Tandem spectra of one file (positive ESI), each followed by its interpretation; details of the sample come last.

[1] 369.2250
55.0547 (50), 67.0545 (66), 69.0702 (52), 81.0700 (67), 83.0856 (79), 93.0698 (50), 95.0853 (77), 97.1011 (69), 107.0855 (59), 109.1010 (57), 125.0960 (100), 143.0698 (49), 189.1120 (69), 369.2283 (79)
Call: By mass alone: 143.0698 C7H11O3+, 125.0960 C8H13O+, 109.1010 C8H13+, 107.0855 C8H11+, 97.1011 C7H13+, 95.0853 C7H11+, 93.0698 C7H9+, 83.0856 C6H11+, 81.0700 C6H9+, 69.0702 C5H9+, 67.0545 C5H7+, 55.0547 C4H7+. Formula: undetermined. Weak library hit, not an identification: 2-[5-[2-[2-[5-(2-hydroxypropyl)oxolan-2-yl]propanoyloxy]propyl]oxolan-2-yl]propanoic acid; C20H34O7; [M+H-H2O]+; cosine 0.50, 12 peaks. RT 5.2 min.

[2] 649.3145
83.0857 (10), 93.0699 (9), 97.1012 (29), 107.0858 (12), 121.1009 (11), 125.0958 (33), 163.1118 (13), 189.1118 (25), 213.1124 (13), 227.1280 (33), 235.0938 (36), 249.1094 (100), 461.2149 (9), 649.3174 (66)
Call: By mass alone: 163.1118 C11H15O+, 125.0958 C8H13O+, 121.1009 C9H13+, 107.0858 C8H11+, 97.1012 C7H13+, 93.0699 C7H9+, 83.0857 C6H11+. Formula: undetermined. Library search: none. RT 5.8 min.

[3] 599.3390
55.0547 (29, C4H7+), 81.0699 (30, C6H9+), 83.0857 (32, C6H11+), 93.0697 (22, C7H9+), 97.1011 (87, C7H13+), 107.0854 (25, C8H11+), 121.1012 (37, C9H13+), 125.0960 (100, C8H13O+), 139.1114 (43, C9H15O+), 153.0910 (24, C9H13O2+), 189.1119 (79, C9H17O4+), 203.1271 (32, C10H19O4+), 227.1276 (42, C12H19O4+), 411.2373 (25, C22H35O7+)
Call: Tentative composition C31H51O11+. RT 5.8 min.

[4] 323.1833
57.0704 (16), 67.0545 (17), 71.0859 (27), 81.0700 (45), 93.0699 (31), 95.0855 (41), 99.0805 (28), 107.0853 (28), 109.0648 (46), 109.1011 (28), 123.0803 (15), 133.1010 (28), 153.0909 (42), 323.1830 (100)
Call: By mass alone: 153.0909 C9H13O2+, 133.1010 C10H13+, 123.0803 C8H11O+, 109.1011 C8H13+, 109.0648 C7H9O+, 107.0853 C8H11+, 99.0805 C6H11O+, 95.0855 C7H11+, 93.0699 C7H9+, 81.0700 C6H9+, 71.0859 C5H11+, 67.0545 C5H7+, 57.0704 C4H9+. Formula: undetermined. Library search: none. RT 5.9 min.

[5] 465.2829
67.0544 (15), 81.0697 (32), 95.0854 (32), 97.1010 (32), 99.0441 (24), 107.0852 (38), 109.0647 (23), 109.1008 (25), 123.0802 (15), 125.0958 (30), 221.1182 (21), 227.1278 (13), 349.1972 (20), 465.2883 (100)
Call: By mass alone: 125.0958 C8H13O+, 123.0802 C8H11O+, 109.1008 C8H13+, 109.0647 C7H9O+, 107.0852 C8H11+, 99.0441 C5H7O2+, 97.1010 C7H13+, 95.0854 C7H11+, 81.0697 C6H9+, 67.0544 C5H7+. Formula: undetermined. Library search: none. RT 5.5 min.

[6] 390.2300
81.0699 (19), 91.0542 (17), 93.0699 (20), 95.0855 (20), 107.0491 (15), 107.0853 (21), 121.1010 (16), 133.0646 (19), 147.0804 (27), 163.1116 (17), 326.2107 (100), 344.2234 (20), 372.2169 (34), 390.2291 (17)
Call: By mass alone: 163.1116 C11H15O+, 121.1010 C9H13+, 107.0853 C8H11+, 107.0491 C7H7O+, 95.0855 C7H11+, 93.0699 C7H9+, 91.0542 C7H7+, 81.0699 C6H9+. Often a marker: 91.0542 (benzyl or tropylium); isomers are possible. Formula: undetermined. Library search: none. RT 4.7 min.

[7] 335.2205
69.0337 (21, C4H5O+), 81.0700 (28, C6H9+), 93.0698 (20, C7H9+), 95.0853 (27, C7H11+), 99.0804 (17, C6H11O+), 107.0854 (23, C8H11+), 109.0649 (16, C7H9O+), 119.0853 (17, C9H11+), 121.0645 (17, C8H9O+), 123.0803 (22, C8H11O+), 125.0960 (53, C8H13O+), 145.1012 (17, C11H13+), 317.2105 (23, C20H29O3+ (H2O lost)), 335.2202 (100, precursor)
Call: Tentative composition C20H31O4+. This scan alone may not settle the call. RT 5.3 min.

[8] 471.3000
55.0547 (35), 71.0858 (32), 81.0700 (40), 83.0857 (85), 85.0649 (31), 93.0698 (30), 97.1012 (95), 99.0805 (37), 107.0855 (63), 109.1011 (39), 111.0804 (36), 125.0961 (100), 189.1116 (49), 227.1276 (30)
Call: By mass alone: 125.0961 C8H13O+, 111.0804 C7H11O+, 109.1011 C8H13+, 107.0855 C8H11+, 99.0805 C6H11O+, 97.1012 C7H13+, 93.0698 C7H9+, 85.0649 C5H9O+, 83.0857 C6H11+, 81.0700 C6H9+, 71.0858 C5H11+, 55.0547 C4H7+. Formula: undetermined. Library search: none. RT 6.2 min.

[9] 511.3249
55.0547 (20, C4H7+), 79.0542 (14, C6H7+), 81.0699 (32, C6H9+), 83.0856 (29, C6H11+), 95.0852 (25, C7H11+), 97.1011 (67, C7H13+), 107.0854 (35, C8H11+), 109.1013 (24, C8H13+), 123.0799 (23, C8H11O+), 125.0960 (100, C8H13O+), 153.0907 (36, C9H13O2+), 189.1116 (53, C9H17O4+), 227.1278 (22, C12H19O4+), 511.3256 (32, precursor)
Call: Likely formula C28H46O8 ([M+H]+, ion C28H47O8+). RT 5.4 min.

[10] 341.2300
57.0704 (23, C4H9+), 67.0545 (16, C5H7+), 81.0700 (11, C6H9+), 83.0855 (10, C6H11+), 93.0699 (8, C7H9+), 95.0855 (100, C7H11+), 99.0805 (7, C6H11O+), 105.0698 (7, C8H9+), 107.0855 (4, C8H11+), 109.1011 (11, C8H13+), 125.0959 (10, C8H13O+), 127.1117 (17, C8H15O+), 169.1220 (6, C10H17O2+), 341.2310 (13, precursor)
Call: Tentative composition C19H33O5+. RT 6.0 min.

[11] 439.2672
62.0603 (32), 67.0545 (39, C5H7+), 81.0700 (62, C6H9+), 83.0855 (41, C6H11+), 93.0698 (41, C7H9+), 95.0854 (52, C7H11+), 97.1011 (45, C7H13+), 109.1010 (33, C8H13+), 121.1008 (37, C9H13+), 125.0958 (60, C8H13O+), 149.0959 (35, C10H13O+), 297.2399 (45), 299.2578 (100, C18H35O3+), 439.2724 (49, precursor)
Call: Tentative composition C24H39O7+. RT 5.6 min.

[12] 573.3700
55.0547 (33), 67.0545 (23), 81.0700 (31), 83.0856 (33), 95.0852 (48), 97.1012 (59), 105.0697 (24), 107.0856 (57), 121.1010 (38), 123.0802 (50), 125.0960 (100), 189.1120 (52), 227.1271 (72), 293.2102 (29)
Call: By mass alone: 125.0960 C8H13O+, 123.0802 C8H11O+, 121.1010 C9H13+, 107.0856 C8H11+, 105.0697 C8H9+, 97.1012 C7H13+, 95.0852 C7H11+, 83.0856 C6H11+, 81.0700 C6H9+, 67.0545 C5H7+, 55.0547 C4H7+. Tentative formulas, best first: C34H54O5P+ (100% of fragment height). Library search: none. RT 5.3 min.

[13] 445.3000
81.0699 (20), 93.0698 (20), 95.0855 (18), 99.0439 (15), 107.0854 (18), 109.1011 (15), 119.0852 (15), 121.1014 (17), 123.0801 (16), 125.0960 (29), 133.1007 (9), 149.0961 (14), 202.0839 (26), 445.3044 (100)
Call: By mass alone: 149.0961 C10H13O+, 133.1007 C10H13+, 125.0960 C8H13O+, 123.0801 C8H11O+, 121.1014 C9H13+, 119.0852 C9H11+, 109.1011 C8H13+, 107.0854 C8H11+, 99.0439 C5H7O2+, 95.0855 C7H11+, 93.0698 C7H9+, 81.0699 C6H9+. Formula: undetermined. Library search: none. RT 4.8 min.

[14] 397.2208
67.0546 (31, C5H7+), 79.0545 (22, C6H7+), 81.0701 (34, C6H9+), 83.0857 (35, C6H11+), 93.0698 (28, C7H9+), 97.1011 (88, C7H13+), 107.0855 (40, C8H11+), 109.1008 (24, C8H13+), 125.0961 (100, C8H13O+), 171.1016 (21, C9H15O3+), 189.1120 (86, C9H17O4+), 227.1281 (31, C12H19O4+), 245.1375 (31, C12H21O5+), 397.2201 (63, precursor)
Call: Tentative composition C21H33O7+. Another ion of the same compound would help confirm this. RT 6.0 min.

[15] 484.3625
81.0698 (14, C6H9+), 83.0856 (14, C6H11+), 95.0855 (19, C7H11+), 99.0438 (12, C5H7O2+), 107.0853 (14, C8H11+), 109.1010 (7, C8H13+), 121.1009 (13, C9H13+), 125.0960 (16, C8H13O+), 145.1008 (7, C11H13+), 149.0958 (7, C10H13O+), 159.1167 (11, C12H15+), 413.3045 (100, C27H41O3+ (H9NO3 lost)), 414.3092 (15), 431.3174 (26)
Call: Likely formula C27H46O6 ([M+NH4]+, ion C27H50NO6+). RT 5.2 min.
Possible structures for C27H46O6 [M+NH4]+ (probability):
0.10 CC(CCCC(C)(O)C(=O)O)C1CCC2C3C(O)CC4CC(O)CCC4(C)C3CC(O)C12C
0.05 CC(CCC(O)C(C)C(=O)O)C1CCC2C3C(O)CC4CC(O)CCC4(C)C3CC(O)C12C
0.05 CCC1C(O)C2C(CC(O)C3(C)C(C(C)CC(CO)C(=O)O)CCC23)C2(C)CCC(O)CC12
0.80 other

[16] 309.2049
79.0543 (12, C6H7+), 81.0700 (23, C6H9+), 83.0856 (12, C6H11+), 93.0698 (19, C7H9+), 95.0854 (29, C7H11+), 107.0856 (19, C8H11+), 109.1010 (14, C8H13+), 111.0804 (12, C7H11O+), 119.0855 (12, C9H11+), 123.0802 (12, C8H11O+), 145.1008 (42, C11H13+), 149.1324 (14, C11H17+), 291.1949 (35, C18H27O3+ (H2O lost)), 309.2051 (100, precursor)
Call: Composition C18H29O4+; not identified further. This scan alone may not settle the call. RT 5.5 min.

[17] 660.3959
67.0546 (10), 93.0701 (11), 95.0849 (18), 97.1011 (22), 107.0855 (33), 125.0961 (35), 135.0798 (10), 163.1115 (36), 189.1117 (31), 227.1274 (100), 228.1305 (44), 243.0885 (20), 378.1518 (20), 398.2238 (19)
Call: By mass alone: 163.1115 C11H15O+, 125.0961 C8H13O+, 107.0855 C8H11+, 97.1011 C7H13+, 95.0849 C7H11+, 93.0701 C7H9+, 67.0546 C5H7+. Formula: undetermined. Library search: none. RT 5.9 min.

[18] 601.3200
79.0543 (26, C6H7+), 81.0698 (46, C6H9+), 83.0855 (26, C6H11+), 95.0855 (43, C7H11+), 97.1009 (55, C7H13+), 107.0853 (27, C8H11+), 123.0803 (67, C8H11O+), 125.0960 (69, C8H13O+), 135.0803 (23, C9H11O+), 153.0910 (40, C9H13O2+), 189.1117 (56, C9H17O4+), 227.1283 (100, C12H19O4+), 397.2219 (14, C21H33O7+), 413.2167 (31, C21H33O8+)
Call: Likely formula C30H48O12 ([M+H]+, ion C30H49O12+). This scan alone may not settle the call. RT 5.5 min.

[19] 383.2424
57.0704 (85, C4H9+), 67.0545 (55, C5H7+), 69.0702 (34, C5H9+), 81.0700 (59, C6H9+), 83.0857 (45, C6H11+), 93.0699 (41, C7H9+), 95.0855 (100, C7H11+), 97.1013 (36, C7H13+), 107.0855 (42, C8H11+), 109.1010 (62, C8H13+), 119.0855 (57, C9H11+), 125.0960 (37, C8H13O+), 127.1115 (39, C8H15O+), 137.0959 (75, C9H13O+)
Call: Tentative composition C21H35O6+. RT 6.0 min.

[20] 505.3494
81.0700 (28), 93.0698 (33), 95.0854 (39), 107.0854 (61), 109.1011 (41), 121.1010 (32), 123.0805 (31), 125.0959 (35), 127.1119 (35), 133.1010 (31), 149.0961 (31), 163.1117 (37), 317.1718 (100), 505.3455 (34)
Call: By mass alone: 163.1117 C11H15O+, 149.0961 C10H13O+, 133.1010 C10H13+, 127.1119 C8H15O+, 125.0959 C8H13O+, 123.0805 C8H11O+, 121.1010 C9H13+, 109.1011 C8H13+, 107.0854 C8H11+, 95.0854 C7H11+, 93.0698 C7H9+, 81.0700 C6H9+. Tentative formulas, best first: C28H50NaO6+ (96% of fragment height). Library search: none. RT 5.5 min.

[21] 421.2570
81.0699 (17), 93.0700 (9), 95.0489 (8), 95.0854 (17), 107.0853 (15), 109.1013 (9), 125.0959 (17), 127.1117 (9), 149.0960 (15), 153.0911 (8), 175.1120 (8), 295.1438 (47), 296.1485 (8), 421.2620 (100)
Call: By mass alone: 153.0911 C9H13O2+, 149.0960 C10H13O+, 127.1117 C8H15O+, 125.0959 C8H13O+, 109.1013 C8H13+, 107.0853 C8H11+, 95.0854 C7H11+, 95.0489 C6H7O+, 93.0700 C7H9+, 81.0699 C6H9+. Formula: undetermined. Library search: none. RT 5.2 min.

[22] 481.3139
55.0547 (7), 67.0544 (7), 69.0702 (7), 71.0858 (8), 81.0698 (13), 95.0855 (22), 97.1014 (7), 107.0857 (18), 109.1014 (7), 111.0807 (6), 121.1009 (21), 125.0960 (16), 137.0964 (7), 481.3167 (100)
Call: By mass alone: 137.0964 C9H13O+, 125.0960 C8H13O+, 121.1009 C9H13+, 111.0807 C7H11O+, 109.1014 C8H13+, 107.0857 C8H11+, 97.1014 C7H13+, 95.0855 C7H11+, 81.0698 C6H9+, 71.0858 C5H11+, 69.0702 C5H9+, 67.0544 C5H7+. Tentative formulas, best first: C27H45O7+ (95% of fragment height). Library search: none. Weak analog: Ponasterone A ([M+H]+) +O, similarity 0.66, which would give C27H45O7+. RT 6.1 min.

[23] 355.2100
67.0546 (57, C5H7+), 81.0700 (93, C6H9+), 93.0699 (98, C7H9+), 95.0856 (86, C7H11+), 105.0698 (61, C8H9+), 107.0855 (75, C8H11+), 109.1014 (73, C8H13+), 121.1012 (65, C9H13+), 133.1010 (59, C10H13+), 145.1010 (70, C11H13+), 147.1169 (79, C11H15+), 159.1166 (100, C12H15+), 161.1326 (65, C12H17+), 173.1325 (58, C13H17+)
Call: Tentative composition C19H31O6+. Another ion of the same compound would help confirm this. RT 4.8 min.

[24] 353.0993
67.0545 (10, C5H7+), 79.0543 (9, C6H7+), 81.0701 (19, C6H9+), 93.0700 (12, C7H9+), 95.0855 (13, C7H11+), 107.0855 (9, C8H11+), 109.1012 (12, C8H13+), 121.1010 (7, C9H13+), 145.1012 (7, C11H13+), 149.0956 (7, C10H13O+), 209.1171 (9), 233.0782 (100, C11H14NaO4+), 261.2211 (11), 353.0992 (7, precursor)
Call: Tentative composition C18H18NaO6+. RT 6.0 min.

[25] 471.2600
81.0699 (33, C6H9+), 83.0856 (31, C6H11+), 95.0854 (41, C7H11+), 97.1007 (52, C7H13+), 107.0853 (60, C8H11+), 109.1010 (45, C8H13+), 121.1010 (44, C9H13+), 125.0955 (57, C8H13O+), 135.1167 (31, C10H15+), 163.1115 (61, C11H15O+), 167.0699 (33, C9H11O3+), 189.1118 (42, C9H17O4+), 227.1277 (100, C12H19O4+), 245.1375 (57, C12H21O5+)
Call: Likely formula C24H38O9 ([M+H]+, ion C24H39O9+). RT 5.0 min.

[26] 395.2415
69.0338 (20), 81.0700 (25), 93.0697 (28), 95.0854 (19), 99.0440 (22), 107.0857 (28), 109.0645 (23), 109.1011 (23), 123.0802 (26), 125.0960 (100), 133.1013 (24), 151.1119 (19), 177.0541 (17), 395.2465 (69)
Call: Tentative formulas, best first: C22H35O6+ (96% of fragment height). Assuming C22H35O6+: assigned ions: 177.0541 C10H9O3+, 151.1119 C10H15O+, 133.1013 C10H13+, 125.0960 C8H13O+, 123.0802 C8H11O+, 109.1011 C8H13+, 109.0645 C7H9O+, 107.0857 C8H11+, 99.0440 C5H7O2+, 95.0854 C7H11+, 93.0697 C7H9+, 81.0700 C6H9+, 69.0338 C4H5O+. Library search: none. RT 4.9 min.

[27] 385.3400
57.0703 (12, C4H9+), 67.0546 (7, C5H7+), 69.0702 (6, C5H9+), 81.0702 (7, C6H9+), 84.0809 (100, C5H10N+), 95.0856 (14, C7H11+), 109.1011 (10, C8H13+), 121.1014 (9, C9H13+), 127.1119 (6, C8H15O+), 130.0864 (12, C6H12NO2+), 139.1115 (7, C9H15O+), 147.1127 (8, C6H15N2O2+), 322.3104 (9, C21H40NO+ (CH5NO2 lost)), 385.3442 (14, precursor)
Call: [M+H]+ of C22H44N2O3; probably Lys-C16:0, CCCCCCCCCCCCCCCC(=O)NC(CCCCN)C(=O)O or a near isomer. RT 6.1 min.

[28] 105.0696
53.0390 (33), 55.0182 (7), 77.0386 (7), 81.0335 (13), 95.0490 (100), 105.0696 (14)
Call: Composition C8H9+; not identified further. RT 5.8 min.

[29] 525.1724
55.0547 (34, C4H7+), 67.0545 (14, C5H7+), 81.0701 (44, C6H9+), 83.0855 (27, C6H11+), 93.0698 (25, C7H9+), 95.0856 (38, C7H11+), 97.1010 (50, C7H13+), 107.0855 (32, C8H11+), 109.1010 (16, C8H13+), 111.0805 (15, C7H11O+), 121.1010 (32, C9H13+), 123.0804 (15, C8H11O+), 125.0961 (52, C8H13O+), 525.1745 (100, precursor)
Call: Likely formula C26H30O10 ([M+Na]+, ion C26H30NaO10+). Another ion of the same compound would help confirm this. RT 6.0 min.

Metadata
Source: Homo sapiens
Acquired on: Q Exactive
Material: stool
Time: visit 2
Method: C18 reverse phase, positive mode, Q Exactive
Extract: ethanol-water (9:1)
Treatment: sleep restriction/sleep loss
Project: ONR Primary - Stool
